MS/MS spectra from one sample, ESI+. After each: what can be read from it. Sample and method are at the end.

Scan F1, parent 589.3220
{"peaks": [[401.217,1.000,"C20H33O8+ (loss of C9H16O4)"],[571.311,0.802,"C29H47O11+ (loss of H2O)"],[227.128,0.665,"C12H19O4+"],[553.301,0.508,"C29H45O10+ (loss of 2 H2O)"],[415.233,0.419,"C21H35O8+ (loss of C8H14O4)"],[213.111,0.406],[383.208,0.319],[397.221,0.265,"C21H33O7+ (loss of C8H16O5)"],[402.224,0.265,"C20H34O8+•"],[554.304,0.230]]}
Annotation: Tentative composition C29H49O12+. RT 4.9 min.

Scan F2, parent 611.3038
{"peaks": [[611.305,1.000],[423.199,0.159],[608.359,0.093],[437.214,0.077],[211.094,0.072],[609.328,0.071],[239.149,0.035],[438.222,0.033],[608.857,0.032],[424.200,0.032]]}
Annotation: Ion formula C29H48NaO12+; adduct and structure open. A better scan would help confirm this. RT 4.9 min.

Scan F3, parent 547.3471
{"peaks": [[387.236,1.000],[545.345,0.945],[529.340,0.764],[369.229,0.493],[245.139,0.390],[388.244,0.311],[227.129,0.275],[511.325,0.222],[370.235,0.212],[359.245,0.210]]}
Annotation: Ion formula C28H51O10+; adduct and structure open. A better scan would help confirm this. RT 4.9 min.
